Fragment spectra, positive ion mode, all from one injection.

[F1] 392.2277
97.0645, 92 C6H9O+
99.0437, 100 C5H7O2+
101.0596, 41 C5H9O2+
111.0803, 34 C7H11O+
113.0595, 65 C6H9O2+
115.0755, 52 C6H11O2+
123.0799, 42 C8H11O+
127.0754, 33 C7H11O2+
141.0904, 30 C8H13O2+
149.0231, 37 C8H5O3+
What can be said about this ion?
Tentative composition C18H34NO8+. (p = 0.64). tR 6.2 min.

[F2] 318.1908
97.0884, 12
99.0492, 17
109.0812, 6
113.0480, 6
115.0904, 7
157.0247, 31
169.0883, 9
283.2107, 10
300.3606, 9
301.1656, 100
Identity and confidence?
Tentative composition C15H28NO6+. tR 6.5 min.

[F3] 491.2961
97.0645, 78 C6H9O+
99.0438, 100 C5H7O2+
99.0800, 18 C6H11O+
101.0595, 54 C5H9O2+
111.0805, 46 C7H11O+
113.0597, 58 C6H9O2+
115.0750, 45 C6H11O2+
123.0803, 38 C8H11O+
127.0753, 18 C7H11O2+
131.0701, 49 C6H11O3+
Best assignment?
Tentative composition C23H43N2O9+. (p = 0.57). tR 6.1 min.
Possible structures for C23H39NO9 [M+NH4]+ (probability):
  10% C=C1CC(OC)(C(O)C(=O)NC2OCOC3C2OC(CCO)C(C)(C)C3OC)OC(C)C1C
  90% something else

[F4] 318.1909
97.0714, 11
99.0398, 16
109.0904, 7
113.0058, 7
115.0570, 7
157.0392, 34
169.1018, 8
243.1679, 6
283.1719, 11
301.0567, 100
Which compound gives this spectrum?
Ion formula C15H28NO6+; adduct and structure open. A better scan would help confirm this. Much of the strong signal is not assigned to this ion. tR 6.1 min.

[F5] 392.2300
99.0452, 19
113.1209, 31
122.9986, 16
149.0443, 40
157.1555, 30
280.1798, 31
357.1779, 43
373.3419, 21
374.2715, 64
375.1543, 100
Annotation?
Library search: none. No confident formula. Fragments with one fitting formula: 149.0443 C5H9O5+. tR 6.4 min.

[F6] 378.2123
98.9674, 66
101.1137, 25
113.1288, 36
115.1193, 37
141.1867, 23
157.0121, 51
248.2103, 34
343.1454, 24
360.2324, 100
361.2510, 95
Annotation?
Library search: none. No confident formula. tR 6.4 min.

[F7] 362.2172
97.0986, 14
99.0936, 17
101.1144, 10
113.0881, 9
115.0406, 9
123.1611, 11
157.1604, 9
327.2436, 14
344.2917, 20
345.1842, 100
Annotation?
Ion formula C17H32NO7+; adduct and structure open. A better scan would help confirm this. Much of the strong signal is not assigned to this ion. tR 6.1 min.

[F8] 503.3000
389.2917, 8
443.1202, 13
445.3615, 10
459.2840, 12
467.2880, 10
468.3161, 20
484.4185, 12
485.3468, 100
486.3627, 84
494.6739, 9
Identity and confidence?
Ion formula C29H43O7+; adduct and structure open. A better scan would help confirm this. Much of the strong signal is not assigned to this ion. tR 5.8 min.

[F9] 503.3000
101.0593, 32 C5H9O2+
109.1003, 34 C8H13+
121.1014, 43 C9H13+
123.0411, 52
123.0800, 56 C8H11O+
123.1172, 31 C9H15+
133.0858, 100
179.1056, 29
181.0846, 28
360.2099, 33
Annotation?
Tentative composition C29H43O7+. (p = 0.90). tR 6.1 min.

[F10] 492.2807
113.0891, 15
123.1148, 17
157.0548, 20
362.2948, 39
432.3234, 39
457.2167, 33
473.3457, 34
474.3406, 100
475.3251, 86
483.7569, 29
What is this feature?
Ion formula C23H42NO10+; adduct and structure open. A better scan would help confirm this. Much of the strong signal is not assigned to this ion. tR 6.4 min.

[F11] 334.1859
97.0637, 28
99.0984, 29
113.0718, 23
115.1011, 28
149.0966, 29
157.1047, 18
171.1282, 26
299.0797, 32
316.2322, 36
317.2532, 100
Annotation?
Ion formula C15H28NO7+; adduct and structure open. A better scan would help confirm this. Much of the strong signal is not assigned to this ion. tR 6.5 min.

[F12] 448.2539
97.0646, 100 C6H9O+
99.0439, 79 C5H7O2+
101.0595, 39 C5H9O2+
109.0647, 37 C7H9O+
113.0596, 42 C6H9O2+
115.0752, 80 C6H11O2+
123.0805, 40 C8H11O+
125.0597, 28 C7H9O2+
131.0704, 32 C6H11O3+
169.0862, 77 C9H13O3+
Annotation?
Tentative composition C21H38NO9+. (p = 0.59). tR 6.2 min.

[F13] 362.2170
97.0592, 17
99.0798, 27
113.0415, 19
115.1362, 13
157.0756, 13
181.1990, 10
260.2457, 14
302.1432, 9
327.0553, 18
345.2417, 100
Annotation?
Ion formula C17H32NO7+; adduct and structure open. A better scan would help confirm this. Much of the strong signal is not assigned to this ion. tR 6.5 min.

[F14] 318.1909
97.0646, 44 C6H9O+
99.0439, 100 C5H7O2+
101.0596, 13 C5H9O2+
113.0596, 9 C6H9O2+
115.0753, 41 C6H11O2+
123.0805, 8 C8H11O+
141.0912, 10 C8H13O2+
157.0859, 41 C8H13O3+
169.0861, 6 C9H13O3+
318.1893, 11 precursor
Best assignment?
C15H28NO6+; most likely C15H24O6 as [M+NH4]+. No structure assigned. (p = 0.87). tR 6.3 min.
Possible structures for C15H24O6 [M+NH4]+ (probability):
  11% CC=COC1C(C2COC(C)(C)O2)OC2OC(C)(C)OC21
  89% something else

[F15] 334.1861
97.0647, 100 C6H9O+
99.0439, 77 C5H7O2+
101.0595, 54 C5H9O2+
109.0647, 38 C7H9O+
113.0596, 51 C6H9O2+
115.0751, 73 C6H11O2+
131.0704, 44 C6H11O3+
137.0959, 30 C9H13O+
169.0860, 69 C9H13O3+
215.1282, 37 C11H19O4+
Which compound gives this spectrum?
C15H28NO7+; most likely C15H24O7 as [M+NH4]+. No structure assigned. A better scan would help confirm this. (p = 0.75). tR 6.1 min.

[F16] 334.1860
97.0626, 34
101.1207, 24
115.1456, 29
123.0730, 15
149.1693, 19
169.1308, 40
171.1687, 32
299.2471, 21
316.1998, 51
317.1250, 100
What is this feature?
Ion formula C15H28NO7+; adduct and structure open. A better scan would help confirm this. Much of the strong signal is not assigned to this ion. tR 6.3 min.

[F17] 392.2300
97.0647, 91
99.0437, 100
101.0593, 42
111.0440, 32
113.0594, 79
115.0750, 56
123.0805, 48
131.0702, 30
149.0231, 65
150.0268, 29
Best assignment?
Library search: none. No confident formula. Fragments with one fitting formula: 131.0702 C6H11O3+, 123.0805 C8H11O+, 115.0750 C6H11O2+, 113.0594 C6H9O2+, 111.0440 C6H7O2+, 101.0593 C5H9O2+, 99.0437 C5H7O2+, 97.0647 C6H9O+. tR 6.4 min.

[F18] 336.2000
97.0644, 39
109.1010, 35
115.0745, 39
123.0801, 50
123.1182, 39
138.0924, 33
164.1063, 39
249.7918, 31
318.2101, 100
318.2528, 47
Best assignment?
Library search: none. No confident formula. Fragments with one fitting formula: 123.0801 C8H11O+, 109.1010 C8H13+, 97.0644 C6H9O+. tR 6.1 min.

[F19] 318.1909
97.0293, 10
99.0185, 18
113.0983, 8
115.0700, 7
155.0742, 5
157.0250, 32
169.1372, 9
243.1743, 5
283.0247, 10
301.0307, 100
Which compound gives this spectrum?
Ion formula C15H28NO6+; adduct and structure open. A better scan would help confirm this. Much of the strong signal is not assigned to this ion. tR 6.3 min.

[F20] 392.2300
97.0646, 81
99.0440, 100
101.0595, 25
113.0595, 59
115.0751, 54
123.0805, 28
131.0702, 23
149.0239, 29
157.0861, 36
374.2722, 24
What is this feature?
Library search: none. No confident formula. Fragments with one fitting formula: 157.0861 C8H13O3+, 131.0702 C6H11O3+, 123.0805 C8H11O+, 115.0751 C6H11O2+, 113.0595 C6H9O2+, 101.0595 C5H9O2+, 99.0440 C5H7O2+, 97.0646 C6H9O+. tR 5.9 min.

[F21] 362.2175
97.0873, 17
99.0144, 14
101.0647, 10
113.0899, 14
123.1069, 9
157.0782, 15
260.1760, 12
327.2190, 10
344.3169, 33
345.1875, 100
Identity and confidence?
Ion formula C17H32NO7+; adduct and structure open. A better scan would help confirm this. tR 6.3 min.

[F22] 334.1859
97.0648, 100 C6H9O+
99.0437, 72 C5H7O2+
101.0598, 56 C5H9O2+
109.0654, 38 C7H9O+
113.0594, 62 C6H9O2+
115.0752, 63 C6H11O2+
131.0699, 30 C6H11O3+
169.0860, 53 C9H13O3+
215.1279, 53 C11H19O4+
241.2713, 32
Which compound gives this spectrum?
C15H28NO7+; most likely C15H24O7 as [M+NH4]+. No structure assigned. A better scan would help confirm this. (p = 0.75). tR 6.5 min.

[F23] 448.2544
97.0646, 100 C6H9O+
99.0438, 81 C5H7O2+
101.0595, 34 C5H9O2+
109.0645, 32 C7H9O+
111.0803, 19 C7H11O+
113.0597, 42 C6H9O2+
115.0753, 79 C6H11O2+
123.0806, 41 C8H11O+
131.0703, 32 C6H11O3+
169.0860, 83 C9H13O3+
Best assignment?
Tentative composition C21H38NO9+. (p = 0.59). tR 6.0 min.

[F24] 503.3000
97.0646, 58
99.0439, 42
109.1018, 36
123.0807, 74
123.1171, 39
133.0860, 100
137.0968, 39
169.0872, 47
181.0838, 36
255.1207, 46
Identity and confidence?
Ion formula C29H43O7+; adduct and structure open. tR 5.8 min.

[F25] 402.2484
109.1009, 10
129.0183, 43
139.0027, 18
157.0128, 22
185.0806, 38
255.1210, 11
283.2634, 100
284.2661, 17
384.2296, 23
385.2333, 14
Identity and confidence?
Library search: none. No confident formula. Fragments with one fitting formula: 129.0183 C5H5O4+, 109.1009 C8H13+. tR 6.2 min.

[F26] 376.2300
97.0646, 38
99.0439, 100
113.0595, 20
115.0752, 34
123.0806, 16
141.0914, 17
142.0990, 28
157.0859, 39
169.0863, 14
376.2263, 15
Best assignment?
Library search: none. Candidate ion formulas, none certain: C16H35NNaO7+ 0.67. Top candidate: [M+Na]+ of C16H35NO7. If C16H35NNaO7+: peaks explained: 169.0863 C9H13O3+, 157.0859 C8H13O3+, 141.0914 C8H13O2+, 123.0806 C8H11O+, 115.0752 C6H11O2+, 113.0595 C6H9O2+, 99.0439 C5H7O2+, 97.0646 C6H9O+. tR 6.0 min.

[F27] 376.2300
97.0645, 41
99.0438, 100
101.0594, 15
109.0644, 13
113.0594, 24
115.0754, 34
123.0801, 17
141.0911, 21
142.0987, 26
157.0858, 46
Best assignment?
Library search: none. Candidate ion formulas, none certain: C16H35NNaO7+ 0.66. Top candidate: [M+Na]+ of C16H35NO7. If C16H35NNaO7+: assigned ions: 157.0858 C8H13O3+, 141.0911 C8H13O2+, 123.0801 C8H11O+, 115.0754 C6H11O2+, 113.0594 C6H9O2+, 109.0644 C7H9O+, 101.0594 C5H9O2+, 99.0438 C5H7O2+, 97.0645 C6H9O+. tR 6.4 min.

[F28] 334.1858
97.0645, 100 C6H9O+
99.0437, 54 C5H7O2+
101.0599, 50 C5H9O2+
109.0645, 38 C7H9O+
113.0595, 43 C6H9O2+
115.0754, 73 C6H11O2+
123.0805, 35 C8H11O+
131.0703, 49 C6H11O3+
169.0856, 49 C9H13O3+
215.1283, 40 C11H19O4+
What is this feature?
C15H28NO7+; most likely C15H24O7 as [M+NH4]+. No structure assigned. A better scan would help confirm this. (p = 0.75). tR 5.9 min.

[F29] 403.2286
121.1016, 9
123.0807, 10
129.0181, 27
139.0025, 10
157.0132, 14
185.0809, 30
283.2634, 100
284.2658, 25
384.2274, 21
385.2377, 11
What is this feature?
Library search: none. No confident formula. Fragments with one fitting formula: 157.0132 C6H5O5+, 129.0181 C5H5O4+, 123.0807 C8H11O+, 121.1016 C9H13+. tR 6.4 min.

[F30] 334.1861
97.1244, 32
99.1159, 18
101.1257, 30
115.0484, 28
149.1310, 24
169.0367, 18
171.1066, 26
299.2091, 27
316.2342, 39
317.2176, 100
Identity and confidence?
Ion formula C15H28NO7+; adduct and structure open. A better scan would help confirm this. Much of the strong signal is not assigned to this ion. tR 6.1 min.

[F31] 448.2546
97.0645, 100 C6H9O+
99.0439, 83 C5H7O2+
101.0595, 42 C5H9O2+
109.0649, 38 C7H9O+
113.0595, 56 C6H9O2+
115.0753, 97 C6H11O2+
125.0598, 31 C7H9O2+
131.0703, 41 C6H11O3+
157.0861, 30 C8H13O3+
169.0860, 91 C9H13O3+
Annotation?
Tentative composition C21H38NO9+. (p = 0.59). tR 5.8 min.

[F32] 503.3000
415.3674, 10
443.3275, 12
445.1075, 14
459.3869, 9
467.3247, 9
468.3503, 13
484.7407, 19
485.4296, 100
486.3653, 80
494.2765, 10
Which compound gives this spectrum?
Tentative composition C29H43O7+. A better scan would help confirm this. Much of the strong signal is not assigned to this ion. tR 6.1 min.

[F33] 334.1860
97.0645, 100 C6H9O+
99.0439, 56 C5H7O2+
101.0595, 59 C5H9O2+
109.0642, 32 C7H9O+
111.0805, 34 C7H11O+
113.0597, 58 C6H9O2+
115.0751, 47 C6H11O2+
131.0704, 35 C6H11O3+
169.0852, 37 C9H13O3+
215.1279, 47 C11H19O4+
Identity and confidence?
C15H28NO7+; most likely C15H24O7 as [M+NH4]+. No structure assigned. A better scan would help confirm this. (p = 0.75). tR 6.3 min.

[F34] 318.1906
97.0645, 41 C6H9O+
99.0438, 100 C5H7O2+
101.0594, 15 C5H9O2+
109.0643, 6 C7H9O+
113.0595, 11 C6H9O2+
115.0752, 36 C6H11O2+
123.0801, 9 C8H11O+
141.0910, 7 C8H13O2+
157.0859, 45 C8H13O3+
318.1913, 8 precursor
Annotation?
C15H28NO6+; most likely C15H24O6 as [M+NH4]+. No structure assigned. (p = 0.87). tR 5.9 min.
Possible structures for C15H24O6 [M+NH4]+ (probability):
  11% CC=COC1C(C2COC(C)(C)O2)OC2OC(C)(C)OC21
  89% something else

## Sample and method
Acquired on: LTQ Velos ETD
Sample: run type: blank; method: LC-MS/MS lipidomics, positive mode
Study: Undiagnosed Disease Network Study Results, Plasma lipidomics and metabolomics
